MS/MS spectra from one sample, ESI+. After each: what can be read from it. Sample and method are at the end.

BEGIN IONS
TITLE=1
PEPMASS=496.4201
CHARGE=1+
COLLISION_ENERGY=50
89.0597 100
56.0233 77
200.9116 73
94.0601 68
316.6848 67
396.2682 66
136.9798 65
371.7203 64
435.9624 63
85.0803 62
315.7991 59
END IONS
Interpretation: Ion formula C26H58NO7+; adduct and structure open. A better scan would help confirm this. Much of the strong signal is not assigned to this ion. Retention 19.0 min.

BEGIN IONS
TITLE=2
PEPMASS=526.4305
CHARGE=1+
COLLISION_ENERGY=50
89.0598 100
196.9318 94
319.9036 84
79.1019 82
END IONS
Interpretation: Tentative composition C27H60NO8+. A better scan would help confirm this. Much of the strong signal is not assigned to this ion. Retention 19.0 min.

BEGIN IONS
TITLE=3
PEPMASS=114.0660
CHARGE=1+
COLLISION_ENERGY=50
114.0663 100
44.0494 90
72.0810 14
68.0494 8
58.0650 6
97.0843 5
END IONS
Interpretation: Fragment formulas: 58.0650 C3H8N+, 44.0494 C2H6N+. Likely Creatinine, CN1CC(=O)NC1=N (C4H7N3O, [M+H]+). Retention 19.0 min.
Structure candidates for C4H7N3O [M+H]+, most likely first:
- Creatinine, CN1CC(=O)NC1=N (85%)
- not listed (15%)

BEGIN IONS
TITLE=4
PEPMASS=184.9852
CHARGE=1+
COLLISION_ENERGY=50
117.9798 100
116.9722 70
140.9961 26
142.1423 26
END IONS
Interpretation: Reads as inorganic or metal-containing ion. Retention 19.0 min.

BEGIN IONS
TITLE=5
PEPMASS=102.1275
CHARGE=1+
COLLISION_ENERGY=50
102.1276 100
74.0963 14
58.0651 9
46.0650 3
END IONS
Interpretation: Losses from the precursor: C2H4 to 74.0963, C4H8 to 46.0650. Peaks explained: 74.0963 C4H12N+, 58.0651 C3H8N+, 46.0650 C2H8N+. Likely Triethylamine, CCN(CC)CC (C6H15N, [M+H]+). Retention 19.0 min.
Structure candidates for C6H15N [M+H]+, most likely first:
- Triethylamine, CCN(CC)CC (71%)
- not listed (29%)

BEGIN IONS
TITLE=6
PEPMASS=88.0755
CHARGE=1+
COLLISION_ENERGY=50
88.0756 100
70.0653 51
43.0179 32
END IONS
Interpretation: Losses from the precursor: H2O to 70.0653, C2H7N to 43.0179. Peaks explained: 70.0653 C4H8N+, 43.0179 C2H3O+. Ion C4H10NO+, likely [M+H]+ of C4H9NO; structure open. Retention 19.0 min.
Structure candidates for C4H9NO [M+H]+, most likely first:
- Dimethylacetamide, CC(=O)N(C)C (24%)
- 3-aminobutan-2-one, CC(=O)C(C)N (7%)
- pyrrolidin-3-ol, OC1CCNC1 (4%)
- 2-(1-Aziridinyl)ethanol, OCCN1CC1 (3%)
- not listed (62%)

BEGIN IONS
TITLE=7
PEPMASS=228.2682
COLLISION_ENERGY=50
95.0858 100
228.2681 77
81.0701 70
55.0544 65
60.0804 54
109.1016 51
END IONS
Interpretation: Ion formula C15H34N+; adduct and structure open. The spectrum may be mixed. Retention 19.0 min.

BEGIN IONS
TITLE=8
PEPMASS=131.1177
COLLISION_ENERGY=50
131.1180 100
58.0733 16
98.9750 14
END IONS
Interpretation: Ion formula C6H15N2O+; adduct and structure open. A better scan would help confirm this. Retention 18.9 min.

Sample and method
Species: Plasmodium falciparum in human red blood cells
Mass spectrometer: Thermo Orbitrap Exploris 240
Sample metadata: time: 12 h; material: red blood cells; dose: 41 µM; health: infected; strain: PfD7-GFP; chromatography: HILIC; Atlantis Premier BEH Z-HILIC (100 x 2.1mm, 1.7um)
Dataset: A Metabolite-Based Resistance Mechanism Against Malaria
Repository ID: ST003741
